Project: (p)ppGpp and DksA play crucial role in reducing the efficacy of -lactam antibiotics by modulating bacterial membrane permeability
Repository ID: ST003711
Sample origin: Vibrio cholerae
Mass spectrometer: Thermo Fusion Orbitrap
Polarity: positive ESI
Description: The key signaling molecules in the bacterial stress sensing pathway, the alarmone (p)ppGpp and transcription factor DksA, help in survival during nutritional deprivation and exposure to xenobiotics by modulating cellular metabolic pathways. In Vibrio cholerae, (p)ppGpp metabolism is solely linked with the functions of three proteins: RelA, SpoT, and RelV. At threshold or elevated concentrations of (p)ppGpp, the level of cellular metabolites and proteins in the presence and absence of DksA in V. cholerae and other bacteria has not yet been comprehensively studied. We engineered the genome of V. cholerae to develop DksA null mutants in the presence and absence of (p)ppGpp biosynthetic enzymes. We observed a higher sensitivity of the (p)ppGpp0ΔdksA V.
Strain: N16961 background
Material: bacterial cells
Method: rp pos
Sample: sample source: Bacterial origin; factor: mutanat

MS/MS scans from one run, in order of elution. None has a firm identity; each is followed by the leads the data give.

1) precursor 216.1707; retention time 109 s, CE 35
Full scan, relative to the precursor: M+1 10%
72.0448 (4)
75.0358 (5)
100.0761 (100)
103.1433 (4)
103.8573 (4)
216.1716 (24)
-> Ion formula probably C10H22N3O2+. Likely class: Carboxylic acids and derivatives.
Fragment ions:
m/z 72.0448 C3H6NO+
m/z 100.0761 C5H10NO+
m/z 216.1716 C10H22N3O2+ precursor

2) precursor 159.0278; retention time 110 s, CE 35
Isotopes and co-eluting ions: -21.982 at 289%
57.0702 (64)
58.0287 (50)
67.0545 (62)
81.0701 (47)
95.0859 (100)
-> Ion formula C5H4N4NaO+; adduct and structure open. Another ion of the same compound would help confirm this. Some main peaks are unassigned, so the spectrum may be mixed.

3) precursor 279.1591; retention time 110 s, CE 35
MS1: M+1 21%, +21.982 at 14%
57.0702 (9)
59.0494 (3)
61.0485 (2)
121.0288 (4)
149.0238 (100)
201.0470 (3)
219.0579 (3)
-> Likely Dibutyl phthalate, CCCCOC(=O)c1ccccc1C(=O)OCCCC or a close isomer (C16H22O4, [M+H]+). Likely class: Benzene and substituted derivatives.
Fragment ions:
m/z 57.0702 C4H9+
m/z 121.0288 C7H5O2+
m/z 149.0238 C8H5O3+
Possible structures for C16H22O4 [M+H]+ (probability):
Dibutyl phthalate, CCCCOC(=O)c1ccccc1C(=O)OCCCC 0.82
Diisobutyl phthalate, CC(C)COC(=O)c1ccccc1C(=O)OCC(C)C 0.06
none of these 0.12

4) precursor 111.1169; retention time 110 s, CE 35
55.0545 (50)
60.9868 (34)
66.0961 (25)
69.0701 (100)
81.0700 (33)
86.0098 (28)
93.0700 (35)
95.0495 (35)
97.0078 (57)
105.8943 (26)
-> Ion formula C8H15+; adduct and structure open. The spectrum may be mixed.

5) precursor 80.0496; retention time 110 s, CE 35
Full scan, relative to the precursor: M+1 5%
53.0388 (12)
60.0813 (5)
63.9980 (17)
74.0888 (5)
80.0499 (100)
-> Ion formula probably C5H6N+.

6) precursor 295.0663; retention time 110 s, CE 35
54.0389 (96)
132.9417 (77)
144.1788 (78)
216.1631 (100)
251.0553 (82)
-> Ion formula probably C10H8N8NaO2+. Another ion of the same compound would help confirm this. Some main peaks are unassigned, so the spectrum may be mixed.

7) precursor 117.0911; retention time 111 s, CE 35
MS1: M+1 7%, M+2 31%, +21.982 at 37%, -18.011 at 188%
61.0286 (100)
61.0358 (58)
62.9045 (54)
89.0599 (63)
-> Likely formula C6H12O2 ([M+H]+, ion C6H13O2+).
Fragment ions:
m/z 61.0286 C2H5O2+ loss of C4H8
m/z 89.0599 C4H9O2+ loss of C2H4
Possible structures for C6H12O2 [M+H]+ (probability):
Butyl acetate, CCCCOC(C)=O 0.41
Sec-Butyl acetate, CCC(C)OC(C)=O 0.17
Tert-Butyl acetate, CC(=O)OC(C)(C)C 0.06
1,1-Diethoxyethene, C=C(OCC)OCC 0.04
none of these 0.32

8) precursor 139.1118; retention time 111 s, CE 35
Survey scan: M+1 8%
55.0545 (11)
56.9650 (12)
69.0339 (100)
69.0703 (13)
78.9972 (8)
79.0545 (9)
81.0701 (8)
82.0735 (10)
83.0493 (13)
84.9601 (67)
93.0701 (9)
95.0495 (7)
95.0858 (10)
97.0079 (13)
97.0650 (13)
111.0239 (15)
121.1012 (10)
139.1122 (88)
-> Likely formula C9H14O ([M+H]+, ion C9H15O+). Likely class: Organooxygen compounds.
Fragment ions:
m/z 55.0545 C4H7+ loss of C5H8O
m/z 69.0339 C4H5O+ loss of C5H10
m/z 69.0703 C5H9+ loss of C4H6O
m/z 79.0545 C6H7+ loss of C3H8O
m/z 81.0701 C6H9+ loss of C3H6O
m/z 83.0493 C5H7O+ loss of C4H8
m/z 93.0701 C7H9+ loss of C2H6O
m/z 95.0495 C6H7O+ loss of C3H8
m/z 95.0858 C7H11+ loss of C2H4O
m/z 97.0650 C6H9O+ loss of C3H6
m/z 121.1012 C9H13+ loss of H2O
m/z 139.1122 C9H15O+ precursor
Possible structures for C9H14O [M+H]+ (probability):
Isophorone, CC1=CC(=O)CC(C)(C)C1 0.49
3,4,5-trimethylcyclohex-2-en-1-one, CC1=CC(=O)CC(C)C1C 0.09
3,5-dimethylcyclohept-2-en-1-one, CC1=CC(=O)CCC(C)C1 0.05
5-ethyl-3-methylcyclohex-2-en-1-one, CCC1CC(=O)C=C(C)C1 0.05
none of these 0.32

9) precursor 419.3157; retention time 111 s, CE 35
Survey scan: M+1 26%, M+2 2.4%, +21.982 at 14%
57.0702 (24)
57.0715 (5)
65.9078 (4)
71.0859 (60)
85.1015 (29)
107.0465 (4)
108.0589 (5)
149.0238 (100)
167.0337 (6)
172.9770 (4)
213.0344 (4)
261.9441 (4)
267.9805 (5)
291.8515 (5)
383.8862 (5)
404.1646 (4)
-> Formula candidates: C26H43O4+ (score 0.85, explains 56%). The first would be C26H42O4 as [M+H]+. Assuming C26H43O4+: peaks explained: 167.0337 C8H7O4+, 149.0238 C8H5O3+, 85.1015 C6H13+, 71.0859 C5H11+, 57.0702 C4H9+.

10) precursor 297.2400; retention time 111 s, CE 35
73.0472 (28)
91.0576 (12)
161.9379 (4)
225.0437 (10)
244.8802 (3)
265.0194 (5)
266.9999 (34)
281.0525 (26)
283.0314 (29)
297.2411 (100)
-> Ion formula C16H34NaO3+; adduct and structure open. Another ion of the same compound would help confirm this. Some main peaks are unassigned, so the spectrum may be mixed. The spectrum may be mixed.

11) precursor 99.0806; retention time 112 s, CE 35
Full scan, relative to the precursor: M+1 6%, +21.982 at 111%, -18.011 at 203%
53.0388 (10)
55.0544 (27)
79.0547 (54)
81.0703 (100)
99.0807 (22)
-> Likely formula C6H10O ([M+H]+, ion C6H11O+).
Fragment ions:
m/z 53.0388 C4H5+ loss of C2H6O
m/z 55.0544 C4H7+ loss of C2H4O
m/z 81.0703 C6H9+ loss of H2O
m/z 99.0807 C6H11O+ precursor
Possible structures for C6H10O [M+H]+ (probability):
Cyclohexanone, O=C1CCCCC1 0.21
3-methylcyclopentanone, CC1CCC(=O)C1 0.08
4-hexen-3-one, CC=CC(=O)CC 0.07
none of these 0.64

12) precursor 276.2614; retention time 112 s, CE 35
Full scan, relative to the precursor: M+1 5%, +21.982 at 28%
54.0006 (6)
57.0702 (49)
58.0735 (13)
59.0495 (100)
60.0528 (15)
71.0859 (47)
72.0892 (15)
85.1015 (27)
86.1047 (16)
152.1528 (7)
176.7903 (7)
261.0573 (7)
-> Likely formula C16H34O3 ([M+H]+, ion C16H35O3+). The selected precursor is its M+1 isotope peak.

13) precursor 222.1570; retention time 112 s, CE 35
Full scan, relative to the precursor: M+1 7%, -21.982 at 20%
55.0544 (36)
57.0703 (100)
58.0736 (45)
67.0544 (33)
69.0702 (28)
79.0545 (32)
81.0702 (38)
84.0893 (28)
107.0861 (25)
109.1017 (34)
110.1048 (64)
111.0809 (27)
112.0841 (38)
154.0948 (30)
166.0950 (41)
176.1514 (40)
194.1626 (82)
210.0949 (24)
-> Ion formula C14H21O2+; adduct and structure open. The selected precursor is its M+1 isotope peak.

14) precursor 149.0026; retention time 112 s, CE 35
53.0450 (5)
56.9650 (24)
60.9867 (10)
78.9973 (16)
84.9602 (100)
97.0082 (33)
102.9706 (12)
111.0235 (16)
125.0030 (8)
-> Reads as calcium adduct ion (CaC5H5N2O+). The spectrum may be mixed.

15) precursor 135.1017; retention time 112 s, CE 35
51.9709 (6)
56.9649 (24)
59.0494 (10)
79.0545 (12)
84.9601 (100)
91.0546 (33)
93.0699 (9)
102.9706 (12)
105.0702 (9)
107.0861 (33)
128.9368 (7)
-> Ion formula probably C6H15O3+. Some main peaks are unassigned, so the spectrum may be mixed. The spectrum may be mixed.
